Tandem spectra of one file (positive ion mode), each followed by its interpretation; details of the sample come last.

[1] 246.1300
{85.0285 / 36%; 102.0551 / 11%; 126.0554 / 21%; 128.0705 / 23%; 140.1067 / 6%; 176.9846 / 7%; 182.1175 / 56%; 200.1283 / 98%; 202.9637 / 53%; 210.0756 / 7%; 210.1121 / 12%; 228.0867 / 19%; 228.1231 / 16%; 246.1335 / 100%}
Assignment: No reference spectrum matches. Formula: undetermined. It comes off at 1.1 min.

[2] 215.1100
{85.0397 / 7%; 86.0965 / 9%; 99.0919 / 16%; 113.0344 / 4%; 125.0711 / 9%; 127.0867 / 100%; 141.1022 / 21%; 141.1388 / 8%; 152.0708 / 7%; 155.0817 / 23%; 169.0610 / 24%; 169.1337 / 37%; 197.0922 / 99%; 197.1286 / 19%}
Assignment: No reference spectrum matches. Formula: undetermined. By mass alone: 169.1337 C9H17N2O+, 141.1388 C8H17N2+. It comes off at 2.6 min.

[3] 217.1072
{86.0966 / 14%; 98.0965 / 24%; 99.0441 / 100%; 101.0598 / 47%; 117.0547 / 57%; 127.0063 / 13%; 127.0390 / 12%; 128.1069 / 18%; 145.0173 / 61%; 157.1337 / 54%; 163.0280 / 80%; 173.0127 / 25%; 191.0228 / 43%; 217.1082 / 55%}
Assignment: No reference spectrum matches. Formula: undetermined. By mass alone: 127.0390 C6H7O3+, 117.0547 C5H9O3+, 101.0598 C5H9O2+, 99.0441 C5H7O2+, 98.0965 C6H12N+, 86.0966 C5H12N+. It comes off at 1.2 min.

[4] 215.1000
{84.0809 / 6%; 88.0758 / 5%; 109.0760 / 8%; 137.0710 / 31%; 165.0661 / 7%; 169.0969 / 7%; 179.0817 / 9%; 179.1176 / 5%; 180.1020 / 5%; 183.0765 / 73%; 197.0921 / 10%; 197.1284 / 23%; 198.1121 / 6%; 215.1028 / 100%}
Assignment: Likely formula C9H14N2O4 ([M+H]+, ion C9H15N2O4+). It comes off at 0.7 min.
Fragment ions: m/z 215.1028 precursor; m/z 197.0921 C9H13N2O3+ loss of H2O; m/z 183.0765 C8H11N2O3+ loss of CH4O; m/z 179.0817 C9H11N2O2+ loss of 2 H2O; m/z 169.0969 C8H13N2O2+ loss of CH2O2; m/z 165.0661 C8H9N2O2+ loss of CH6O2; m/z 137.0710 C7H9N2O+ loss of C2H6O3; m/z 109.0760 C6H9N2+ loss of C3H6O4; m/z 88.0758 C4H10NO+ loss of C5H5NO3; m/z 84.0809 C5H10N+ loss of C4H5NO4

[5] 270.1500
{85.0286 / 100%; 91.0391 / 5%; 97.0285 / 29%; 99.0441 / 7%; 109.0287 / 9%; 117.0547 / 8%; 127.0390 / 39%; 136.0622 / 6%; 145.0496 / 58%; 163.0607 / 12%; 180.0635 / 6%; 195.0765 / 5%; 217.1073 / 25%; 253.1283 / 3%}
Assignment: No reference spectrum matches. Formula: undetermined. By mass alone: 109.0287 C6H5O2+, 99.0441 C5H7O2+, 97.0285 C5H5O2+, 91.0391 C3H7O3+, 85.0286 C4H5O2+. It comes off at 1.3 min.

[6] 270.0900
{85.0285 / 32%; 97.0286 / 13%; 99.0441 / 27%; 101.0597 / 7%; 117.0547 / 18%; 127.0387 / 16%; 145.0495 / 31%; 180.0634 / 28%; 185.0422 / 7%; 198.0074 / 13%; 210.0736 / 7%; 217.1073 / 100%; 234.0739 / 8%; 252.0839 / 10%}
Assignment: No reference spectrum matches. Formula: undetermined. By mass alone: 117.0547 C5H9O3+, 99.0441 C5H7O2+, 97.0286 C5H5O2+, 85.0285 C4H5O2+. It comes off at 0.7 min.

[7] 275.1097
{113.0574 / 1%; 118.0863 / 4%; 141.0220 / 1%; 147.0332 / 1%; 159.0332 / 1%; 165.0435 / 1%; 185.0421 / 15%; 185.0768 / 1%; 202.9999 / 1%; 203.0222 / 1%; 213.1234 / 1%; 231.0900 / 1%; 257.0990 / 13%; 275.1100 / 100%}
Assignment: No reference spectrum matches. Formula: undetermined. Neutral losses: H2O to 257.0990. By mass alone: 118.0863 C5H12NO2+. It comes off at 0.8 min.

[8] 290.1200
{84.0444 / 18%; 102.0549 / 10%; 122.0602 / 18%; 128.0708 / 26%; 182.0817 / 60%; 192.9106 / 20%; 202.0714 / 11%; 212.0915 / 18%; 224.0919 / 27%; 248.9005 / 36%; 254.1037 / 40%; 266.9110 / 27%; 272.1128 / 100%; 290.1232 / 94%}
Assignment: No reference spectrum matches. Formula: undetermined. By mass alone: 128.0708 C6H10NO2+, 122.0602 C7H8NO+, 102.0549 C4H8NO2+, 84.0444 C4H6NO+. Commonly read as 84.0444 (glutamate or glutamine fragment), though other structures fit. It comes off at 1.2 min.

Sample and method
Source: Fusarium culmorum
Instrument: Q-Exactive
Study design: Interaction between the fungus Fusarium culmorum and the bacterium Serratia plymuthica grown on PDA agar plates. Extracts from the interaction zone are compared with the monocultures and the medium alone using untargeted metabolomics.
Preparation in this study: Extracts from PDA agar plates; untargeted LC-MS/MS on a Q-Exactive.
Sample metadata: treatment: monoculture; medium: PDA agar
Title: Fusarium - Serratia Interaction
Keywords: Fusarium, Serratia, Microbial Interaction, Non-targted Metabolomics
MassIVE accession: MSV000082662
